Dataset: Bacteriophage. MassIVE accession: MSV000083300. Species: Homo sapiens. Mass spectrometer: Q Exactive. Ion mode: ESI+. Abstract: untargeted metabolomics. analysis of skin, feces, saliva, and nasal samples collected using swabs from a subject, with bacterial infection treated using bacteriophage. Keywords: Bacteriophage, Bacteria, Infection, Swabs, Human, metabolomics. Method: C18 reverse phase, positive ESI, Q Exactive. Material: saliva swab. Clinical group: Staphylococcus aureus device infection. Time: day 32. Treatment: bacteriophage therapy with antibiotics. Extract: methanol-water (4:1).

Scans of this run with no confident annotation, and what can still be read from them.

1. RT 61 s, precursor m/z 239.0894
* 83.022 : 220
* 85.065 : 116 <C5H9O+>
* 89.060 : 1000 <C4H9O2+>
* 93.070 : 108 <C7H9+>
* 95.050 : 146 <C6H7O+>
* 99.044 : 174 <C5H7O2+>
* 109.065 : 174 <C7H9O+>
* 111.044 : 160 <C6H7O2+>
* 111.081 : 132 <C7H11O+>
* 123.044 : 173 <C7H7O2+>
* 133.086 : 341 <C6H13O3+>
* 137.024 : 132 <C7H5O3+>
* 137.060 : 118 <C8H9O2+>
* 147.081 : 130 <C10H11O+>
* 151.075 : 257 <C9H11O2+>
* 165.055 : 489 <C9H9O3+>
* 175.076 : 190
* 179.034 : 277
* 179.069 : 982 <C8H12NaO3+>
* 179.108 : 174
* 181.049 : 184
* 181.086 : 169 <C10H13O3+>
* 182.082 : 274
* 193.086 : 325
* 196.095 : 227
* 207.029 : 127
* 221.080 : 570
* 221.115 : 116
Annotation?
Likely formula C10H16O5 ([M+Na]+, ion C10H16NaO5+). This scan alone may not settle the call. Confidence 0.87.

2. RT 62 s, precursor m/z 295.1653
* 84.045 : 32
* 86.097 : 1000 <C5H12N+>
* 120.081 : 61 <C8H10N+>
* 136.076 : 63 <C8H10NO+>
* 165.055 : 44 <C9H9O3+>
* 166.087 : 49 <C9H12NO2+>
* 182.081 : 112 <C9H12NO3+>
* 231.113 : 37
* 235.106 : 117
Which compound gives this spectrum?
[M+H]+ of C15H22N2O4; a weak lead is H-Leu-Tyr-OH, CC(C)CC(N)C(=O)NC(Cc1ccc(O)cc1)C(=O)O or something close to it. Confidence 0.64.
Ranked candidates for C15H22N2O4 [M+H]+: 0.64 H-Leu-Tyr-OH, CC(C)CC(N)C(=O)NC(Cc1ccc(O)cc1)C(=O)O | 0.11 Ile-Tyr, CCC(C)C(N)C(=O)NC(Cc1ccc(O)cc1)C(=O)O | 0.25 other

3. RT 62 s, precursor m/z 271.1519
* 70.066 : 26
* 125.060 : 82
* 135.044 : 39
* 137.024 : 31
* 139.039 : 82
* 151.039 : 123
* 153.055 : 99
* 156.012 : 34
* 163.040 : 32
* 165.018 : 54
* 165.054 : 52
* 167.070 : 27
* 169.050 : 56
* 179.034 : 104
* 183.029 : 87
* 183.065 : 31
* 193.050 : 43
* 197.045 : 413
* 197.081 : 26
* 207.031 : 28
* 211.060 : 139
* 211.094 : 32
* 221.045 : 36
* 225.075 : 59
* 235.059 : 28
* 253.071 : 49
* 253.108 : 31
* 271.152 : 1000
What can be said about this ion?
Small ions: 70.066 C4H8N+. No confident formula. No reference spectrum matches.

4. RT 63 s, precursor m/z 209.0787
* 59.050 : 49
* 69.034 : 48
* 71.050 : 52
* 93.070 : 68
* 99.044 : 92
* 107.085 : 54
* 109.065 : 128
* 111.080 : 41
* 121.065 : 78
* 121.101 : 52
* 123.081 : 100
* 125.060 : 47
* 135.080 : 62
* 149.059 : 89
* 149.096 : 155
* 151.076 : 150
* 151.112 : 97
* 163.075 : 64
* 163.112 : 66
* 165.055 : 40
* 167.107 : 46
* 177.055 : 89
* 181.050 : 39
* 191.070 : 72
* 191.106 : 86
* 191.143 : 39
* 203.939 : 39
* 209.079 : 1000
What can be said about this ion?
Small ions: 135.080 C9H11O+, 125.060 C7H9O2+, 123.081 C8H11O+, 111.080 C7H11O+, 109.065 C7H9O+, 107.085 C8H11+, 99.044 C5H7O2+, 93.070 C7H9+, 71.050 C4H7O+, 69.034 C4H5O+, 59.050 C3H7O+. No confident formula. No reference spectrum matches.

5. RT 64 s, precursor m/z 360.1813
* 72.081 : 85 <C4H10N+>
* 86.097 : 1000 <C5H12N+>
* 102.091 : 270 <C5H12NO+>
* 152.057 : 55
* 199.180 : 348
* 227.176 : 86
* 237.787 : 55
Identity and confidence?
Ion formula probably C20H26NO5+. This scan alone may not settle the call. Confidence 0.57.

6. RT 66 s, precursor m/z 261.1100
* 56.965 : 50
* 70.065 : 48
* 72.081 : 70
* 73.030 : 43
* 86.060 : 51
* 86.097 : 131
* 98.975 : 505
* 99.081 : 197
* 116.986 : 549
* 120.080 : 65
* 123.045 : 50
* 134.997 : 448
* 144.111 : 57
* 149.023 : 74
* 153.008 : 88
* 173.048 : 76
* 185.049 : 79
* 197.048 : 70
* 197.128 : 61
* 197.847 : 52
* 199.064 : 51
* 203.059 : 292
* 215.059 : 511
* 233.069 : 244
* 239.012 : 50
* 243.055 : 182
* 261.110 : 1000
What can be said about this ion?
Small ions: 123.045 C7H7O2+, 99.081 C6H11O+, 86.097 C5H12N+, 86.060 C4H8NO+, 72.081 C4H10N+, 70.065 C4H8N+. Commonly read as 86.097 (leucine or isoleucine immonium), though other structures fit. No confident formula. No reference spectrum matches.

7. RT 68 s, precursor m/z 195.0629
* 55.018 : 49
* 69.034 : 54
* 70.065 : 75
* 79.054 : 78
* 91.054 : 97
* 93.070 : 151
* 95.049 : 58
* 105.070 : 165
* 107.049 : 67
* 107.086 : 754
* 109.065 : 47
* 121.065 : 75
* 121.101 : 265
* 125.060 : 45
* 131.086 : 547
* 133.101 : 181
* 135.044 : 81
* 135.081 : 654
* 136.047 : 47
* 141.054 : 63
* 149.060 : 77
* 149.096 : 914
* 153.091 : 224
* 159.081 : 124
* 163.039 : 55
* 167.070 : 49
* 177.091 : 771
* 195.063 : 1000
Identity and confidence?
Ion formula probably C8H12NaO4+.

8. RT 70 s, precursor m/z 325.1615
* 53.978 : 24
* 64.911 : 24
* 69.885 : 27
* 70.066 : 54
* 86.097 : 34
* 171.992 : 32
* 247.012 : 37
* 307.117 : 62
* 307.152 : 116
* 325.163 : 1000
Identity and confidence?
Losses from the precursor: H2O to 307.152. Small ions: 86.097 C5H12N+, 70.066 C4H8N+. Commonly read as 86.097 (leucine or isoleucine immonium), 70.066 (proline immonium), though other structures fit. No confident formula. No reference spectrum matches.

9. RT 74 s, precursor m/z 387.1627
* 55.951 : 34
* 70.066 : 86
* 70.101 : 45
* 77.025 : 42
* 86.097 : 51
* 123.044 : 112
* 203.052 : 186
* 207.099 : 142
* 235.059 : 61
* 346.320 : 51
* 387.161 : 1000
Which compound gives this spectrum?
Losses from the precursor: C6H12O6 to 207.099. Small ions: 123.044 C7H7O2+, 86.097 C5H12N+. Commonly read as 86.097 (leucine or isoleucine immonium), though other structures fit. No confident formula. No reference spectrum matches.

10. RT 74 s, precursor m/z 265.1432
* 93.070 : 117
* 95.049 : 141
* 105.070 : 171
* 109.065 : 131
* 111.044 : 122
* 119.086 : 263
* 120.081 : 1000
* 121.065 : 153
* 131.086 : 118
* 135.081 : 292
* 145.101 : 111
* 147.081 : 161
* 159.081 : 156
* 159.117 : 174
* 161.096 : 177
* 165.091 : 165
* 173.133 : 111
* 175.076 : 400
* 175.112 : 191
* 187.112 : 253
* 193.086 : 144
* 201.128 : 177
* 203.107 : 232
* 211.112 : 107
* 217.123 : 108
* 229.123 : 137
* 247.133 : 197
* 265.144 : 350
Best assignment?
Losses from the precursor: H2O to 247.133, 2 H2O to 229.123, CH2O2 + H2O to 201.128, C6H10O4 to 119.086. Small ions: 173.133 C13H17+, 165.091 C10H13O2+, 159.117 C12H15+, 145.101 C11H13+, 135.081 C9H11O+, 131.086 C10H11+, 121.065 C8H9O+, 120.081 C8H10N+, 119.086 C9H11+, 111.044 C6H7O2+, 109.065 C7H9O+, 105.070 C8H9+, 95.049 C6H7O+, 93.070 C7H9+. Commonly read as 120.081 (phenylalanine immonium), though other structures fit. No confident formula. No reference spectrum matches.

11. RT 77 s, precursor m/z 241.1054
* 83.049 : 27 <C5H7O+>
* 95.049 : 53 <C6H7O+>
* 95.086 : 39 <C7H11+>
* 97.065 : 33 <C6H9O+>
* 99.044 : 87 <C5H7O2+>
* 104.989 : 24
* 105.070 : 28 <C8H9+>
* 109.065 : 32 <C7H9O+>
* 109.102 : 23 <C8H13+>
* 111.045 : 32 <C6H7O2+>
* 111.081 : 28 <C7H11O+>
* 119.085 : 24 <C9H11+>
* 121.065 : 53 <C8H9O+>
* 123.081 : 30 <C8H11O+>
* 125.060 : 40 <C7H9O2+>
* 135.080 : 25 <C9H11O+>
* 137.096 : 30 <C9H13O+>
* 139.075 : 30 <C8H11O2+>
* 149.061 : 24
* 151.039 : 26
* 167.070 : 113 <C9H11O3+>
* 177.092 : 31
* 179.104 : 30 <C9H16NaO2+>
* 181.086 : 98 <C10H13O3+>
* 183.102 : 31 <C10H15O3+>
* 195.102 : 53
* 223.095 : 253 <C10H16NaO4+>
* 241.105 : 1000 <C10H18NaO5+ precursor>
Which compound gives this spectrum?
Ion formula probably C10H18NaO5+. This scan alone may not settle the call. Confidence 0.69.

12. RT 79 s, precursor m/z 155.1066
* 67.055 : 102 <C5H7+>
* 69.070 : 60 <C5H9+>
* 70.066 : 63
* 71.050 : 327 <C4H7O+>
* 72.938 : 53
* 81.034 : 49 <C5H5O+>
* 81.070 : 102 <C6H9+>
* 85.065 : 141 <C5H9O+>
* 93.070 : 191 <C7H9+>
* 95.049 : 244 <C6H7O+>
* 95.086 : 372 <C7H11+>
* 97.065 : 785 <C6H9O+>
* 99.044 : 1000 <C5H7O2+>
* 109.029 : 81
* 109.065 : 226 <C7H9O+>
* 109.101 : 180 <C8H13+>
* 111.044 : 69 <C6H7O2+>
* 111.081 : 85 <C7H11O+>
* 112.016 : 47
* 113.060 : 44 <C6H9O2+>
* 113.964 : 145
* 123.044 : 69
* 127.039 : 542
* 131.974 : 80
* 137.060 : 71
* 137.096 : 247 <C9H13O+>
* 140.047 : 208
* 155.107 : 857 <C9H15O2+ precursor>
Best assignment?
Likely formula C9H14O2 ([M+H]+, ion C9H15O2+). Confidence 0.86.

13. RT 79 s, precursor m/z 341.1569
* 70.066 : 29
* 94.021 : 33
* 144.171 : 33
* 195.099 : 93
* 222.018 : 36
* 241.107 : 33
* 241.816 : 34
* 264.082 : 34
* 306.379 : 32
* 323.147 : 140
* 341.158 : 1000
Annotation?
Losses from the precursor: H2O to 323.147, C6H10O4 to 195.099. Small ions: 70.066 C4H8N+. Commonly read as 70.066 (proline immonium), though other structures fit. No confident formula. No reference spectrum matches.

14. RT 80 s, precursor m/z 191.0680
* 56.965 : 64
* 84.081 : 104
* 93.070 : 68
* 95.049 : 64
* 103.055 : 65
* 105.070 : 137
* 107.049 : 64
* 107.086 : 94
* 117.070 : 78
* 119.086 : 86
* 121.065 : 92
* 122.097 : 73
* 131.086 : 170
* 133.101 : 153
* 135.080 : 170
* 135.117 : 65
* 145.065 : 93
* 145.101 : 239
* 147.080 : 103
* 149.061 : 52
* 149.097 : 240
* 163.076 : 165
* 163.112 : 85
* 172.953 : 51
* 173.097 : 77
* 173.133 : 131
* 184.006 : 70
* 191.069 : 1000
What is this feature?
Small ions: 135.080 C9H11O+, 121.065 C8H9O+, 119.086 C9H11+, 107.086 C8H11+, 107.049 C7H7O+, 105.070 C8H9+, 95.049 C6H7O+, 93.070 C7H9+, 84.081 C5H10N+. Commonly read as 84.081 (lysine or pipecolate immonium), though other structures fit. No confident formula. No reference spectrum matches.

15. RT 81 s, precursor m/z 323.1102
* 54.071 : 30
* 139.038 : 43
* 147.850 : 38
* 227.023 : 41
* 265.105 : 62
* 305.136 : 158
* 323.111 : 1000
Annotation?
Ion formula probably C14H20NaO7+.
